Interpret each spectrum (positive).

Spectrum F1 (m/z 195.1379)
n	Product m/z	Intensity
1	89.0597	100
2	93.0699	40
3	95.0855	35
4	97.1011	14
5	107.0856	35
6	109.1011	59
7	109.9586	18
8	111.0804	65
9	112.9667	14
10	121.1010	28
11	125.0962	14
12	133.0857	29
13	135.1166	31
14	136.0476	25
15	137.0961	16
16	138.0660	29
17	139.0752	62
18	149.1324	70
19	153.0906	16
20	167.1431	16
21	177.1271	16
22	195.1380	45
Likely formula C12H18O2 ([M+H]+, ion C12H19O2+). Elutes at 439 s.
Assigned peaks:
- m/z 195.1380 precursor
- m/z 177.1271 C12H17O+ loss of H2O
- m/z 167.1431 C11H19O+ loss of CO
- m/z 153.0906 C9H13O2+ loss of C3H6
- m/z 149.1324 C11H17+ loss of CH2O2
- m/z 139.0752 C8H11O2+ loss of C4H8
- m/z 137.0961 C9H13O+ loss of C3H6O
- m/z 135.1166 C10H15+ loss of C2H4O2
- m/z 125.0962 C8H13O+ loss of C4H6O
- m/z 121.1010 C9H13+ loss of C3H6O2
- m/z 111.0804 C7H11O+ loss of C5H8O
- m/z 109.1011 C8H13+ loss of C4H6O2
- m/z 107.0856 C8H11+ loss of C4H8O2
- m/z 97.1011 C7H13+ loss of C5H6O2
- m/z 95.0855 C7H11+ loss of C5H8O2
- m/z 93.0699 C7H9+ loss of C5H10O2

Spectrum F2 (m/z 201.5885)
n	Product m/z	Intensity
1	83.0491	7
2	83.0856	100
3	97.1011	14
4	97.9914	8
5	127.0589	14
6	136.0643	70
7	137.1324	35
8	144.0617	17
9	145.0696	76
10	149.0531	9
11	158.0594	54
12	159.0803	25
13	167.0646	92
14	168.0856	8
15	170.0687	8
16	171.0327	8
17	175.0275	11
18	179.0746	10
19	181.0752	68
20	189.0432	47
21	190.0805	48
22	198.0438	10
Unknown. Elutes at 478 s.

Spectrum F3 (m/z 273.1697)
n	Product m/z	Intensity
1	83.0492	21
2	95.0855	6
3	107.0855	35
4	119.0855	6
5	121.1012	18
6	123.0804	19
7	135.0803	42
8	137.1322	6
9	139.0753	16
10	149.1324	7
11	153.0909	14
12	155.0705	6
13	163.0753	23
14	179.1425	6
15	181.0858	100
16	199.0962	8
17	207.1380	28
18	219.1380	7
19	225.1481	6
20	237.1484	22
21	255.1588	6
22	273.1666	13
Best ion formula, uncertain: C14H25O5+. Elutes at 437 s.
Assigned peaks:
- m/z 273.1666 precursor
- m/z 255.1588 C14H23O4+ loss of H2O
- m/z 237.1484 C14H21O3+ loss of 2 H2O
- m/z 225.1481 C13H21O3+ loss of CH4O2
- m/z 219.1380 C14H19O2+ loss of 3 H2O
- m/z 207.1380 C13H19O2+ loss of CH6O3
- m/z 199.0962 C10H15O4+ loss of C4H10O
- m/z 179.1425 C12H19O+ loss of C2H6O4
- m/z 155.0705 C8H11O3+ loss of C6H14O2
- m/z 153.0909 C9H13O2+ loss of C5H12O3
- m/z 149.1324 C11H17+ loss of C3H8O5
- m/z 139.0753 C8H11O2+ loss of C6H14O3
- m/z 137.1322 C10H17+ loss of C4H8O5
- m/z 135.0803 C9H11O+ loss of C5H14O4
- m/z 123.0804 C8H11O+ loss of C6H14O4
- m/z 121.1012 C9H13+ loss of C5H12O5
- m/z 119.0855 C9H11+ loss of C5H14O5
- m/z 107.0855 C8H11+ loss of C6H14O5
- m/z 95.0855 C7H11+ loss of C7H14O5
- m/z 83.0492 C5H7O+ loss of C9H18O4

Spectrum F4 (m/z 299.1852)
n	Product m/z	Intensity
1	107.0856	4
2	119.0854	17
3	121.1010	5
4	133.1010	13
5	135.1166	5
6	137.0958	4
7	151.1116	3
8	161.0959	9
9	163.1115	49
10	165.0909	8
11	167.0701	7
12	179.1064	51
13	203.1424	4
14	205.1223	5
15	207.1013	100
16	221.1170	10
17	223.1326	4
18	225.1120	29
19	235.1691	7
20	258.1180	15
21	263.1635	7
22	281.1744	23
Likely formula C16H26O5 ([M+H]+, ion C16H27O5+). Elutes at 475 s.
Assigned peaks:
- m/z 281.1744 C16H25O4+ loss of H2O
- m/z 263.1635 C16H23O3+ loss of 2 H2O
- m/z 235.1691 C15H23O2+ loss of CH2O2 + H2O
- m/z 225.1120 C12H17O4+ loss of C4H10O
- m/z 221.1170 C13H17O3+ loss of C3H10O2
- m/z 205.1223 C13H17O2+ loss of C3H10O3
- m/z 203.1424 C14H19O+ loss of C2H8O4
- m/z 179.1064 C11H15O2+ loss of C5H12O3
- m/z 167.0701 C9H11O3+ loss of C7H16O2
- m/z 165.0909 C10H13O2+ loss of C6H14O3
- m/z 163.1115 C11H15O+ loss of C5H12O4
- m/z 161.0959 C11H13O+ loss of C5H14O4
- m/z 137.0958 C9H13O+ loss of C7H14O4
- m/z 135.1166 C10H15+ loss of C6H12O5
- m/z 133.1010 C10H13+ loss of C6H14O5
- m/z 121.1010 C9H13+ loss of C7H14O5
- m/z 119.0854 C9H11+ loss of C7H16O5

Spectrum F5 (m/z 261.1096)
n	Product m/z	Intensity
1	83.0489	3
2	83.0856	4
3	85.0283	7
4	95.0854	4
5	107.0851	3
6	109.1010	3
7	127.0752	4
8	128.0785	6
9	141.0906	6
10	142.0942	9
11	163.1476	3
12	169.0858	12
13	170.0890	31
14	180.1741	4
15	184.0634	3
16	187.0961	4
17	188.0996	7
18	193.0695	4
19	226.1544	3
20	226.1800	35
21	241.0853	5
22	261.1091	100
Best ion formula, uncertain: C13H18NaO4+. A better scan would help confirm this. Elutes at 442 s.

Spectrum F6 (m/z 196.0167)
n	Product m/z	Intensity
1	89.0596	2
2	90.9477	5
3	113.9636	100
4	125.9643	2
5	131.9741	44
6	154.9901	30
Likely inorganic or metal-containing ion. Elutes at 473 s.

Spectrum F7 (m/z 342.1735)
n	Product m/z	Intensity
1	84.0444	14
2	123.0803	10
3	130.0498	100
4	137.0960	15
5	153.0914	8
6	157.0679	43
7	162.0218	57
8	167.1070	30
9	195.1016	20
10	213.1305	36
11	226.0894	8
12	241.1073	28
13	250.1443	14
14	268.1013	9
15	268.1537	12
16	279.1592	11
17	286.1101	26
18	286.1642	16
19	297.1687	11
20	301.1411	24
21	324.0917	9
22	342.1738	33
Best ion formula, uncertain: C17H28NO4S+. Elutes at 473 s.
Assigned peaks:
- m/z 342.1738 precursor
- m/z 286.1101 C13H20NO4S+ loss of C4H8
- m/z 279.1592 C16H23O4+ loss of CH5NS
- m/z 268.1537 C14H22NO4+ loss of C3H6S
- m/z 250.1443 C14H20NO3+ loss of C3H8OS
- m/z 226.0894 C11H16NO2S+ loss of C6H12O2
- m/z 213.1305 C12H21OS+ loss of C5H7NO3
- m/z 195.1016 C11H15O3+ loss of C6H13NOS
- m/z 167.1070 C10H15O2+ loss of C7H13NO2S
- m/z 162.0218 C5H8NO3S+ loss of C12H20O
- m/z 157.0679 C8H13OS+ loss of C9H15NO3
- m/z 153.0914 C9H13O2+ loss of C8H15NO2S
- m/z 137.0960 C9H13O+
- m/z 130.0498 C5H8NO3+
- m/z 123.0803 C8H11O+
- m/z 84.0444 C4H6NO+

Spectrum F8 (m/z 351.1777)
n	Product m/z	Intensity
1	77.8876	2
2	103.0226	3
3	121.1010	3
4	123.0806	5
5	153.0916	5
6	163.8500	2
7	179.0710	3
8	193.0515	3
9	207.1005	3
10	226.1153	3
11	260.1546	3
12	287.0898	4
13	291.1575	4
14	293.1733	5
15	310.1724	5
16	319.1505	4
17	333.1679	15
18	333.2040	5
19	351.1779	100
Best ion formula, uncertain: C17H28NaO6+. Elutes at 456 s.

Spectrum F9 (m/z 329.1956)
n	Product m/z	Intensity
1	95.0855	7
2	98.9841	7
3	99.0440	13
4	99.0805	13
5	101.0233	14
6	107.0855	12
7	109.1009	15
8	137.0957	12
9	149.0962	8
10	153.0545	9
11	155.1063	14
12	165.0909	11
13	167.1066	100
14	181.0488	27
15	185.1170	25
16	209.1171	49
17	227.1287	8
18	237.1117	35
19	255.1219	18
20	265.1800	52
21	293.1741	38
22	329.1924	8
Best ion formula, uncertain: C17H29O6+. Elutes at 456 s.
Assigned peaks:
- m/z 329.1924 precursor
- m/z 293.1741 C17H25O4+ loss of 2 H2O
- m/z 265.1800 C16H25O3+ loss of CH2O2 + H2O
- m/z 255.1219 C13H19O5+ loss of C4H10O
- m/z 209.1171 C12H17O3+ loss of C5H12O3
- m/z 185.1170 C10H17O3+ loss of C7H12O3
- m/z 181.0488 C9H9O4+ loss of C8H20O2
- m/z 167.1066 C10H15O2+ loss of C7H14O4
- m/z 165.0909 C10H13O2+ loss of C7H16O4
- m/z 155.1063 C9H15O2+ loss of C8H14O4
- m/z 153.0545 C8H9O3+ loss of C9H20O3
- m/z 149.0962 C10H13O+ loss of C7H16O5
- m/z 137.0957 C9H13O+ loss of C8H16O5
- m/z 109.1009 C8H13+
- m/z 107.0855 C8H11+
- m/z 101.0233 C4H5O3+
- m/z 99.0805 C6H11O+
- m/z 99.0440 C5H7O2+
- m/z 95.0855 C7H11+

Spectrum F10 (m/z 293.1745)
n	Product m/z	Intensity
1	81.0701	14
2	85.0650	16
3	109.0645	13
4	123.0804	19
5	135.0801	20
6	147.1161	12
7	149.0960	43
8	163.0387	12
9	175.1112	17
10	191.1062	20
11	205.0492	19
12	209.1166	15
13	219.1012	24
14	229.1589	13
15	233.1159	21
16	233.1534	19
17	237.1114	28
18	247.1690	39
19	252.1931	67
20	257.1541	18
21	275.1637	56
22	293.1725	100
Mass differences fit H2O to 275.1637, CH2O2 to 247.1690, C4H8 to 237.1114, C2H4O2 to 233.1534. Small ions: 149.0960 C10H13O+, 135.0801 C9H11O+, 123.0804 C8H11O+, 109.0645 C7H9O+, 85.0650 C5H9O+, 81.0701 C6H9+. Elutes at 452 s.

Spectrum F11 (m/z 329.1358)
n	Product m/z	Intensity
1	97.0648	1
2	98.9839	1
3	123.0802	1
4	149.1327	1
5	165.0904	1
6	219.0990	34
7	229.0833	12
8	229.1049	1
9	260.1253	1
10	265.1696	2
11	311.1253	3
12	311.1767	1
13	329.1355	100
Best ion formula, uncertain: C17H22NaO5+. Elutes at 451 s.
Assigned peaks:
- m/z 329.1355 precursor
- m/z 311.1253 C17H20NaO4+ loss of H2O
- m/z 229.0833 C12H14NaO3+ loss of C5H8O2
- m/z 219.0990 C11H16NaO3+ loss of C6H6O2

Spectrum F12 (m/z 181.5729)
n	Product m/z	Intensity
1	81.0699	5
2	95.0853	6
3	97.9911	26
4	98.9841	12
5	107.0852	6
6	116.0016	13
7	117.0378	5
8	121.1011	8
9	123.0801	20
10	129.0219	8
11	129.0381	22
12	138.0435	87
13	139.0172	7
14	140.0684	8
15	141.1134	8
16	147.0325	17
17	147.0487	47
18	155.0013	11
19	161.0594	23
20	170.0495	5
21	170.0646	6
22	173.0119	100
Unknown. Elutes at 461 s.

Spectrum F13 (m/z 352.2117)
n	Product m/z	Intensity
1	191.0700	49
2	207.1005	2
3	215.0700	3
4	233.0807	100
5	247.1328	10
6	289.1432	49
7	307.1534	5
Best ion formula, uncertain: C19H30NO5+. Another ion of the same compound would help confirm this. Some main peaks are unassigned, so the spectrum may be mixed. Elutes at 452 s.

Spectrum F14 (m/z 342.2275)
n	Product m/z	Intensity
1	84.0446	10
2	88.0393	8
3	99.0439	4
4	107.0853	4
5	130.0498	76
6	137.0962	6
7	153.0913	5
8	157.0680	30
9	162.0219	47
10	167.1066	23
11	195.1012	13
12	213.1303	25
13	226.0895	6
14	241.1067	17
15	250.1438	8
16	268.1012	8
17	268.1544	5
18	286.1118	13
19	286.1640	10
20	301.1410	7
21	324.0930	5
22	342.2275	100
Best ion formula, uncertain: C18H32NO5+. Elutes at 471 s.
Assigned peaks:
- m/z 342.2275 precursor
- m/z 286.1640 C14H24NO5+ loss of C4H8
- m/z 268.1544 C14H22NO4+ loss of C4H10O
- m/z 241.1067 C12H17O5+ loss of C6H15N
- m/z 195.1012 C11H15O3+ loss of C7H17NO2
- m/z 167.1066 C10H15O2+ loss of C8H17NO3
- m/z 153.0913 C9H13O2+ loss of C9H19NO3
- m/z 137.0962 C9H13O+
- m/z 130.0498 C5H8NO3+
- m/z 107.0853 C8H11+
- m/z 99.0439 C5H7O2+
- m/z 88.0393 C3H6NO2+
- m/z 84.0446 C4H6NO+

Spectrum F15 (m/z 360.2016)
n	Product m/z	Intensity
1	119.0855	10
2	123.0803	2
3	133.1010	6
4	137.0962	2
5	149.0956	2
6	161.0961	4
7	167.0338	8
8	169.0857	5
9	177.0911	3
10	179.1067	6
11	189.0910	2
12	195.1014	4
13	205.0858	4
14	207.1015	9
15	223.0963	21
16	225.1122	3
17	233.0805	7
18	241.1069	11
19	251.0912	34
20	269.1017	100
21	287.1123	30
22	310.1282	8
Likely formula C17H26O7 ([M+NH4]+, ion C17H30NO7+). Some main peaks are unassigned, so the spectrum may be mixed. Elutes at 463 s.

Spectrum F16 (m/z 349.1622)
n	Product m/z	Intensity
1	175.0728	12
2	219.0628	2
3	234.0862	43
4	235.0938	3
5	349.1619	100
Best ion formula, uncertain: C17H26NaO6+. Elutes at 465 s.
Assigned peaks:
- m/z 349.1619 precursor
- m/z 235.0938 C11H16NaO4+ loss of C6H10O2
- m/z 234.0862 C11H15NaO4+•
- m/z 219.0628 C10H12NaO4+ loss of C7H14O2
- m/z 175.0728 C9H12NaO2+ loss of C8H14O4

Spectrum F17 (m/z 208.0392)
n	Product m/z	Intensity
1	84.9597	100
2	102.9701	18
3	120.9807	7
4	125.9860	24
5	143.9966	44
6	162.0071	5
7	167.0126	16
Likely calcium adduct ion: CaC7H10N3O2+. Elutes at 454 s.

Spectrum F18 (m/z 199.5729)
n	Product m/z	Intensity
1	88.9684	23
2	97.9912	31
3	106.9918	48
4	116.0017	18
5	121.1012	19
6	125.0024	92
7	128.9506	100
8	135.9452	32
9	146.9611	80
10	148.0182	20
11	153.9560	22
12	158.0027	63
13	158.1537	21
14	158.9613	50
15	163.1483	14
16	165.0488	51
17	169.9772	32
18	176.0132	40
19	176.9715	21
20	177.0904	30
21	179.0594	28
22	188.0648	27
Not annotated. Elutes at 447 s.

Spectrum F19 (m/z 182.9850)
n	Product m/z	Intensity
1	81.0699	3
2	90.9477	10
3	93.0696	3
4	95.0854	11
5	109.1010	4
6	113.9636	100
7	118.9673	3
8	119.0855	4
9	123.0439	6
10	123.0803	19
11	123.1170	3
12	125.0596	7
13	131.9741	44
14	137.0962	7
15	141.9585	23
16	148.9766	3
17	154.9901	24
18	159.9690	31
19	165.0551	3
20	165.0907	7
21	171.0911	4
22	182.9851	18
Likely iron adduct ion: FeC5H7N2O2+. A better scan would help confirm this. Elutes at 442 s.

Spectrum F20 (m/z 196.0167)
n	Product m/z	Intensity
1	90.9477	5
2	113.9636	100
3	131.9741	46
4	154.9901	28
Likely inorganic or metal-containing ion. Elutes at 446 s.

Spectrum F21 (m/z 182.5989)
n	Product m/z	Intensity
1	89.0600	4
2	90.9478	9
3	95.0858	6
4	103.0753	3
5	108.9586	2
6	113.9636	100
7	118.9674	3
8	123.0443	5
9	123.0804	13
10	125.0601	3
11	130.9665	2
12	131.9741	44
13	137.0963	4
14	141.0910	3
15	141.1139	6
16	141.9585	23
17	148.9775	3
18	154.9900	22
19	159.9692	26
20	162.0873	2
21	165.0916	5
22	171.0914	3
Unassigned. Elutes at 443 s.

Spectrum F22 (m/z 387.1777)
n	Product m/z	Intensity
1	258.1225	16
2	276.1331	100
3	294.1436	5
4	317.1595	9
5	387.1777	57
Best ion formula, uncertain: C20H28NaO6+. Elutes at 486 s.
Assigned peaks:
- m/z 387.1777 precursor
- m/z 276.1331 C14H21NaO4+•
- m/z 258.1225 C14H19NaO3+•

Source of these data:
Instrument: Q Exactive
Run details: run type: blank
Dataset: Non-targted LC-MS/MS of SIO Pier DOM samples pH-opti
Repository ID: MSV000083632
